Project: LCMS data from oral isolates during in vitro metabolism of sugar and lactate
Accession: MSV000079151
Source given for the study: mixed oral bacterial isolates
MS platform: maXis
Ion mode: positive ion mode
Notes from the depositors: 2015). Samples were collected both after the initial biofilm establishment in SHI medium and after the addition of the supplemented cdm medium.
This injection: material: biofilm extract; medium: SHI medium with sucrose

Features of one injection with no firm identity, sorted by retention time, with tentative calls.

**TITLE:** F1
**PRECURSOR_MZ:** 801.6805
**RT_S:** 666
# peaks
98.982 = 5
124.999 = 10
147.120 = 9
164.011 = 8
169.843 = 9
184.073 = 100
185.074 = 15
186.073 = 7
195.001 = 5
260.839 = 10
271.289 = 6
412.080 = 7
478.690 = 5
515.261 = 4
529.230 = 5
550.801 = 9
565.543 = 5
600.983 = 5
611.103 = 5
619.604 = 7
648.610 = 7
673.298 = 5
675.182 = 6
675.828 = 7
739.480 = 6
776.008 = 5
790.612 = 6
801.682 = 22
Ion formula probably C46H94N2O6P+. Estimated probability 0.57.

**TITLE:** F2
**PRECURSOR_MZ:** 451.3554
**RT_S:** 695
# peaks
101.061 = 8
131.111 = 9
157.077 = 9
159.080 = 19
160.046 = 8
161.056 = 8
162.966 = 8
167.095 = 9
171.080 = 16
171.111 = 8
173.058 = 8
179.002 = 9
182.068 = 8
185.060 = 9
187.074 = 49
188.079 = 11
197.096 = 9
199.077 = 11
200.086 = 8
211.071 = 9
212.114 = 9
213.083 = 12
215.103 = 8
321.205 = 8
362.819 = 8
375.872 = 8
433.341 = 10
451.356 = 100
Losses from the precursor: H2O to 433.341. Ion formula probably C26H47N2O4+. Estimated probability 0.66.

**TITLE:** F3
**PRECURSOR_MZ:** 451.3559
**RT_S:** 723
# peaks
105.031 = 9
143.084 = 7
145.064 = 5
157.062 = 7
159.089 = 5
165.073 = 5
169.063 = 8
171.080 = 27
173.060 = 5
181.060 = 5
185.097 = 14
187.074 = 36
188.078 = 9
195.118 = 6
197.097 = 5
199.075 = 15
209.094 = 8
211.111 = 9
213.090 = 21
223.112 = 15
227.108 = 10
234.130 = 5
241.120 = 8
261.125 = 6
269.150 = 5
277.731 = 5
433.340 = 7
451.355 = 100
Losses from the precursor: H2O to 433.340. Candidate ion formulas, none certain: C29H48NaO2+, score 0.12.

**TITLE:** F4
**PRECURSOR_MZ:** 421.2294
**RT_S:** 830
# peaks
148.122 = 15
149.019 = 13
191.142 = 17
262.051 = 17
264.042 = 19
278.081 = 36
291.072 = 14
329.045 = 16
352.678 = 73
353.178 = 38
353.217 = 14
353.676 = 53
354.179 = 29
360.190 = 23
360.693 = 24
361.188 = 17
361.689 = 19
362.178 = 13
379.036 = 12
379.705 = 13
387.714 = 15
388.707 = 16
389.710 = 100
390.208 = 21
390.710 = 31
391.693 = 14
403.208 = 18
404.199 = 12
Losses from the precursor: NH3 to 404.199.

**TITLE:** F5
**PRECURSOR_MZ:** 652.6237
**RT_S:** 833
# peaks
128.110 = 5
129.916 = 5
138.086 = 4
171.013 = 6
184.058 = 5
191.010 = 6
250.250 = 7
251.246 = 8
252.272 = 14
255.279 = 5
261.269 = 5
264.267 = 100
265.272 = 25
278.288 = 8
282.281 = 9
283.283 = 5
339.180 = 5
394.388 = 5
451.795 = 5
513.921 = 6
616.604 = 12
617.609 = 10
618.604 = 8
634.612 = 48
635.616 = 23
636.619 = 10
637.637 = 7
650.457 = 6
Losses from the precursor: H2O to 634.612. C41H82NO4+; most likely C41H81NO4 as [M+H]+. No structure assigned. Likely class: Sphingolipids. Estimated probability 0.81.

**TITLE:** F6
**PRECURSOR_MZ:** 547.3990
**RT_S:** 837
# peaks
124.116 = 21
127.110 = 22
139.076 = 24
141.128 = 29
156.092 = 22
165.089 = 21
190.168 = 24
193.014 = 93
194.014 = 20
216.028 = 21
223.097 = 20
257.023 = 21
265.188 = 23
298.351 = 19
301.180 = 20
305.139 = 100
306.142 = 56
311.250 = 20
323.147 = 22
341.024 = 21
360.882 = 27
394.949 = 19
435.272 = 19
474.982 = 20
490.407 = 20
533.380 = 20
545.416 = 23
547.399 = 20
Ion formula probably C33H55O6+. Much of the strong signal is not assigned to this ion.

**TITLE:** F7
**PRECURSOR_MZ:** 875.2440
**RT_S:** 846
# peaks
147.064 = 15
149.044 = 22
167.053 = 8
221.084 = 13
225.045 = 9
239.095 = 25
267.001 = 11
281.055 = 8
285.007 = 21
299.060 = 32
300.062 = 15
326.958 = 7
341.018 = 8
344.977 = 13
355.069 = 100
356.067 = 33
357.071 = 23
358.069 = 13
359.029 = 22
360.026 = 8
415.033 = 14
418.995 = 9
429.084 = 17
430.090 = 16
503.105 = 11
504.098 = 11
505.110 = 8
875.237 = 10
Reads as siloxane background ion. Estimated probability 0.95.

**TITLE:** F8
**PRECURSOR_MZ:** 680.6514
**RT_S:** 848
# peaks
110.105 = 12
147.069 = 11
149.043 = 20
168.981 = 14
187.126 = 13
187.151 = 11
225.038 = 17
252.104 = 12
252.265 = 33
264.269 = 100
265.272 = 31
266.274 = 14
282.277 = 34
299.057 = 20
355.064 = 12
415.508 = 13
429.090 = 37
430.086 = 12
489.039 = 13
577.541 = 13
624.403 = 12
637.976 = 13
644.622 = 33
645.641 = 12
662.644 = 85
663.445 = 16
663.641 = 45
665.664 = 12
Losses from the precursor: 2 H2O to 644.622. Tentatively the lipid Cer 43:1;O3 (C43H85NO4, [M+H]+).

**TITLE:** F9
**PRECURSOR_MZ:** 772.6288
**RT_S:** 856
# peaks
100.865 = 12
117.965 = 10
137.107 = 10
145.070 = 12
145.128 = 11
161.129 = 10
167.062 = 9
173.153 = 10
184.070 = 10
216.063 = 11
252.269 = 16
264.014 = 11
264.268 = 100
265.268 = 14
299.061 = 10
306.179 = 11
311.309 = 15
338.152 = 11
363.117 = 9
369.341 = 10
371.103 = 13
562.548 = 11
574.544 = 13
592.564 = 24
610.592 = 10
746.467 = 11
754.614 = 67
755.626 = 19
Losses from the precursor: H2O to 754.614, C6H12O6 to 592.564. Tentatively the lipid HexCer 38:1;O3 (C44H85NO9, [M+H]+). Estimated probability 0.57.
